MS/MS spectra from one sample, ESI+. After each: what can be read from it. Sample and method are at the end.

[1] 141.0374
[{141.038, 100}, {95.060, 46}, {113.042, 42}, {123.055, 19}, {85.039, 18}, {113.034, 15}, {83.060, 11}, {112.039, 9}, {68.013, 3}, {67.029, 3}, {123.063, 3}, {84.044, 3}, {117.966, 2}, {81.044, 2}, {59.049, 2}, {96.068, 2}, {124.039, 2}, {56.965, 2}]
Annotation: Precursor loses CO to 113.042. Low-mass fragments fit 95.060 C5H7N2+, 67.029 C3H3N2+. Formula: undetermined. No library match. Elutes at 3.2 min.

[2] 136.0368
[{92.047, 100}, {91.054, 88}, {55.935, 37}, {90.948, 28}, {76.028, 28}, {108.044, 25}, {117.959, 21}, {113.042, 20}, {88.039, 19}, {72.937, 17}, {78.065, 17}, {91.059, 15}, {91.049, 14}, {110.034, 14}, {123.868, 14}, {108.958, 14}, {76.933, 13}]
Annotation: Ion formula probably C5H7NNaO2+. Another ion of the same compound would help confirm this. Elutes at 3.0 min.

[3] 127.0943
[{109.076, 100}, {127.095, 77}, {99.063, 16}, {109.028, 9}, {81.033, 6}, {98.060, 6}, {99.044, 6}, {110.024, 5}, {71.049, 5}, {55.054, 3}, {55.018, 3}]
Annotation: Precursor loses C2H4 to 99.063. Formula: undetermined. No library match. Elutes at 3.0 min.

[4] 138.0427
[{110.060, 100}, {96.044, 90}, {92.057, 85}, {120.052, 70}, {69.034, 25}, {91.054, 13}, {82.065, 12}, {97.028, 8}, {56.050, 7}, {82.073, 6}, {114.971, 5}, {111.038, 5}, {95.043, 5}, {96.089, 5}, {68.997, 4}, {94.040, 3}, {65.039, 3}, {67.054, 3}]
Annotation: Low-mass fragments fit 97.028 C5H5O2+, 96.044 C5H6NO+, 69.034 C4H5O+, 56.050 C3H6N+. Formula: undetermined. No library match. Elutes at 3.1 min.

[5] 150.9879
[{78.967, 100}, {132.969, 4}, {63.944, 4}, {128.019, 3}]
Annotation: Candidate ion formulas, none certain: C4H7O2S2+ (score 0.45, explains 43%). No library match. Elutes at 3.4 min.

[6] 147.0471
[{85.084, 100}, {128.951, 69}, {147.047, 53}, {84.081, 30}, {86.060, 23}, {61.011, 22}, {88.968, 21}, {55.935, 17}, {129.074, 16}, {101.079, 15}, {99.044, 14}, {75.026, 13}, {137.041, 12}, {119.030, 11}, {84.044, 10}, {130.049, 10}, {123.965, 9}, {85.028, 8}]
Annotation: Precursor loses CH4S to 99.044. Low-mass fragments fit 99.044 C5H7O2+, 86.060 C4H8NO+, 85.028 C4H5O2+, 84.044 C4H6NO+. Formula: undetermined. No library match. Elutes at 3.6 min.

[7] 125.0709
[{125.071, 100} C6H9N2O+ precursor, {97.076, 29} C5H9N2+ loss of CO, {96.068, 18}, {82.065, 11} C5H8N+ loss of HNCO, {97.028, 8}, {108.044, 7} C6H6NO+ loss of NH3, {79.054, 5}, {97.008, 4}, {84.044, 4} C4H6NO+ loss of C2H3N, {100.039, 4}, {80.050, 3} C5H6N+ loss of CH3NO, {79.018, 3} C5H3O+ loss of CH6N2, {56.050, 3} C3H6N+ loss of C3H3NO, {82.029, 3} C4H4NO+ loss of C2H5N, {81.070, 3}, {83.049, 2} C5H7O+ loss of CH2N2, {54.034, 2} C3H4N+ loss of C3H5NO, {55.055, 2} C4H7+ loss of C2H2N2O]
Annotation: Ion C6H9N2O+, likely [M+H]+ of C6H8N2O; structure open. Elutes at 3.3 min.

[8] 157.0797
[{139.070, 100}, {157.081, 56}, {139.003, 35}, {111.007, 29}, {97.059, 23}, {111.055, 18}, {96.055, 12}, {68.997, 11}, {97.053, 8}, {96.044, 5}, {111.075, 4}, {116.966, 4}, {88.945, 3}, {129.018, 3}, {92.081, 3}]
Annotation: Ion formula C6H10N3O2+; adduct and structure open. What was isolated is the M+1 isotope of that ion. Elutes at 3.6 min.

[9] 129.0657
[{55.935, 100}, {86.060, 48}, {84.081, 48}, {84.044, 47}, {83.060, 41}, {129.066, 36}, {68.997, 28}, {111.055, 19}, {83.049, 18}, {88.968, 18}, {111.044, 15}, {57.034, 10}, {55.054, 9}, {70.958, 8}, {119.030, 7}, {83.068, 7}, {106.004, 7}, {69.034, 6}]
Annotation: Ion formula C5H9N2O2+; adduct and structure open. Another ion of the same compound would help confirm this. Elutes at 3.4 min.

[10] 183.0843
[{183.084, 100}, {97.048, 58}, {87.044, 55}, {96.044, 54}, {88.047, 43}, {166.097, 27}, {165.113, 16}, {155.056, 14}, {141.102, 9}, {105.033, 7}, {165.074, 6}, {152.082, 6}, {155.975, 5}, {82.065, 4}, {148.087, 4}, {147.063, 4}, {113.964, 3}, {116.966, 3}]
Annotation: Ion formula C9H12NO3+; adduct and structure open. What was isolated is the M+1 isotope of that ion. Elutes at 3.3 min.

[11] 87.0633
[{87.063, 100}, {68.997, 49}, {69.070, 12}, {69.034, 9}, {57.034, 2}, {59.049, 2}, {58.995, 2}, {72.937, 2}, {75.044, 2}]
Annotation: Formula: undetermined. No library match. Elutes at 3.0 min.

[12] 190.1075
[{144.113, 100}, {110.060, 93} C6H8NO+ loss of C2H8O3, {60.045, 23} C2H6NO+, {172.097, 23} C8H14NO3+ loss of H2O, {85.065, 15} C5H9O+, {128.070, 9} C6H10NO2+ loss of C2H6O2, {148.096, 7} C6H14NO3+ loss of C2H2O, {112.076, 7} C6H10NO+ loss of C2H6O3, {154.086, 6} C8H12NO2+ loss of 2 H2O, {142.086, 6} C7H12NO2+ loss of CH4O2, {173.092, 4}, {136.076, 3}, {126.091, 3}, {130.050, 3}, {131.070, 3}, {68.050, 3}, {137.060, 3}]
Annotation: Ion formula probably C8H16NO4+. Elutes at 3.2 min.
Chance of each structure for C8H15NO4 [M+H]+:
  1,7.alpha.-Diepialexine, OCC1C(O)C(O)C2C(O)CCN12: 0.19
  castanospermine, OC1CN2CCC(O)C2C(O)C1O: 0.11
  8-(hydroxymethyl)-2-azabicyclo[2.2.2]octane-4,5,6-triol, OCC1CC2NCC1(O)C(O)C2O: 0.04
  something else: 0.66

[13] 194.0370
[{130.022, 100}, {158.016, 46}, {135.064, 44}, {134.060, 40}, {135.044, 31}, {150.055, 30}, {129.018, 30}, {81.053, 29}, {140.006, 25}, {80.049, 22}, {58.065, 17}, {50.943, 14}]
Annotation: Ion formula C6H9O7+; adduct and structure open. What was isolated is the M+1 isotope of that ion. Elutes at 2.9 min.

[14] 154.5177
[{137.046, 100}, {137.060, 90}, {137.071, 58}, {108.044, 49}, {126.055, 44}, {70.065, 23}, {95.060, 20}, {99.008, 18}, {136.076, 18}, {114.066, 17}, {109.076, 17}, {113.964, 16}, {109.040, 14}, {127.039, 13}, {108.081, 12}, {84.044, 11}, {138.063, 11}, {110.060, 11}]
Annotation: Formula: undetermined. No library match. Elutes at 3.0 min.

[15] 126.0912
[{126.091, 100} C7H12NO+ precursor, {98.060, 39} C5H8NO+ loss of C2H4, {84.044, 14} C4H6NO+ loss of C3H6, {80.049, 13} C5H6N+ loss of C2H6O, {84.960, 10}, {108.044, 7}, {70.065, 6} C4H8N+ loss of C3H4O, {84.081, 5} C5H10N+ loss of C2H2O, {108.011, 5}, {56.050, 5} C3H6N+ loss of C4H6O, {102.948, 3}, {55.055, 3} C4H7+ loss of C3H5NO, {107.950, 3}, {109.039, 2}, {96.044, 2} C5H6NO+ loss of C2H6, {109.028, 2}, {56.965, 2}, {102.956, 2}]
Annotation: Ion formula probably C7H12NO+. Elutes at 3.1 min.

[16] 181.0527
[{69.034, 100} C4H5O+, {181.052, 59} C6H13O4S+ precursor, {99.044, 49} C5H7O2+ loss of CH6O2S, {163.042, 45} C6H11O3S+ loss of H2O, {133.032, 32} C5H9O2S+ loss of CH4O2, {71.049, 17} C4H7O+, {124.050, 13}, {149.023, 11}, {163.070, 10}, {75.026, 9} C3H7S+, {81.033, 9} C5H5O+, {65.006, 8} CH5OS+, {117.055, 8} C5H9O3+ loss of CH4OS, {138.986, 7}, {61.029, 7} C2H5O2+, {125.060, 6}, {153.054, 5}, {138.066, 5}]
Annotation: Ion C6H13O4S+, likely [M+H]+ of C6H12O4S; structure open. Elutes at 3.1 min.
Chance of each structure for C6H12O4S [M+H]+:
  C[S+]([O-])C=CC(O)C(O)CO (in silico): 0.07
  5-(hydroxymethyl)-3-methylsulfanyloxolane-2,4-diol, CSC1C(O)OC(CO)C1O: 0.04
  2-(hydroxymethyl)-4-methylsulfanyloxolane-3,4-diol, CSC1(O)COC(CO)C1O: 0.03
  something else: 0.86

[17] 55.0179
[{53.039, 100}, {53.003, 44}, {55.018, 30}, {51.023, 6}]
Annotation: Ion formula C3H3O+; adduct and structure open. Possibly formed in the source. Elutes at 3.5 min.

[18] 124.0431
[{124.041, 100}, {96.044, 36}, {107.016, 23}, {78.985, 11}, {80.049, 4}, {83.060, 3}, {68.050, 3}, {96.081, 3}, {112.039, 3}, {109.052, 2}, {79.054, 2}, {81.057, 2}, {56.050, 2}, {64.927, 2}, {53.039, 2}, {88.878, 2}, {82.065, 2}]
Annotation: Ion formula C3H10NO2S+; adduct and structure open. Elutes at 3.5 min.

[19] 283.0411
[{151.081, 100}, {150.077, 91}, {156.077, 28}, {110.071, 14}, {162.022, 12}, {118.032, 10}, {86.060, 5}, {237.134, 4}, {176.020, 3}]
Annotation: Formula: undetermined. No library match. Elutes at 3.1 min.

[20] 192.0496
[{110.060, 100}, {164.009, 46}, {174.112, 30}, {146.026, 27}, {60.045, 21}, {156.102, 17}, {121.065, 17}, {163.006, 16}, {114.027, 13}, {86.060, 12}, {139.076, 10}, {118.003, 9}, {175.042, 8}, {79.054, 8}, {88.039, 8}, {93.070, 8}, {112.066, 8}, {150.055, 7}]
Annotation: Ion formula probably C6H10NO6+. Elutes at 3.5 min.

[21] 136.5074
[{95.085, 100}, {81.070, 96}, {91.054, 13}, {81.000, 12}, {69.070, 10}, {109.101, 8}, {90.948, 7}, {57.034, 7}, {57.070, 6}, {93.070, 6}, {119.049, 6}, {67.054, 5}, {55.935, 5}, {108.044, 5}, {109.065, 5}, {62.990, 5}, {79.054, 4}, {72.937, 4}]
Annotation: Formula: undetermined. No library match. Elutes at 3.5 min.

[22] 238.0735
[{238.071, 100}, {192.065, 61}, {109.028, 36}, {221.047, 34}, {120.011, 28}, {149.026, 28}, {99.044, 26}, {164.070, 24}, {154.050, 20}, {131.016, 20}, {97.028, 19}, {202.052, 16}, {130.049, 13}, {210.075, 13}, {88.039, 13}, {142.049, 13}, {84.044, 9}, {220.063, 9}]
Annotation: Precursor loses NH3 to 221.047, H2O to 220.063, 2 H2O to 202.052. Low-mass fragments fit 130.049 C5H8NO3+, 99.044 C5H7O2+, 88.039 C3H6NO2+, 84.044 C4H6NO+. Possible markers: 84.044 (glutamate or glutamine fragment). Formula: undetermined. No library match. Elutes at 3.0 min.

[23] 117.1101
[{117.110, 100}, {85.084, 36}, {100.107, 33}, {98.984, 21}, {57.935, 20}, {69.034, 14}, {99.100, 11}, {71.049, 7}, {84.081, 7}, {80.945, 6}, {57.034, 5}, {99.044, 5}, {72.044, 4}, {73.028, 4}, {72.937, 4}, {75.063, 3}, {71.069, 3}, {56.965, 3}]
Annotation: Ion formula C6H14NO+; adduct and structure open. What was isolated is the M+1 isotope of that ion. Elutes at 3.5 min.

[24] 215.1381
[{72.081, 100} C4H10N+, {215.138, 26} C10H19N2O3+ precursor, {180.065, 3}, {74.096, 3}]
Annotation: Ion C10H19N2O3+, likely [M+H]+ of C10H18N2O3; structure open. Likely class: Carboxylic acids and derivatives. A better scan would help confirm this. Elutes at 3.4 min.
Chance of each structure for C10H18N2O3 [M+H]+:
  1-[2-(propylamino)acetyl]pyrrolidine-2-carboxylic acid, CCCNCC(=O)N1CCCC1C(=O)O: 0.06
  Valylproline, CC(C)C(N)C(=O)N1CCCC1C(=O)O: 0.04
  1-[2-(propan-2-ylamino)acetyl]pyrrolidine-2-carboxylic acid, CC(C)NCC(=O)N1CCCC1C(=O)O: 0.03
  something else: 0.87

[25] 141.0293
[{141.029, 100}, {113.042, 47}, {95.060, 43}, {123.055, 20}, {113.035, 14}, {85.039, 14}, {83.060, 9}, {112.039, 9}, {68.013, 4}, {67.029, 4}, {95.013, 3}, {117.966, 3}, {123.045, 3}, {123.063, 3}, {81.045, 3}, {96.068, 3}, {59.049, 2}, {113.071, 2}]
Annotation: Precursor loses CO to 113.035. Low-mass fragments fit 113.035 C4H5N2O2+, 95.013 C5H3O2+, 85.039 C3H5N2O+, 81.045 C4H5N2+, 68.013 C3H2NO+, 67.029 C3H3N2+, 59.049 C3H7O+. Formula: undetermined. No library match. Elutes at 3.2 min.

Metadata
Species: Homo sapiens
Preparation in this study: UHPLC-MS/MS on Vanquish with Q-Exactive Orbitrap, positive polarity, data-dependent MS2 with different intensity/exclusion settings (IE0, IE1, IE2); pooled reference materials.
Run details: method: LC-MS/MS positive, data-dependent MS2 setting IE2; treatment: smokers; material: urine
Title: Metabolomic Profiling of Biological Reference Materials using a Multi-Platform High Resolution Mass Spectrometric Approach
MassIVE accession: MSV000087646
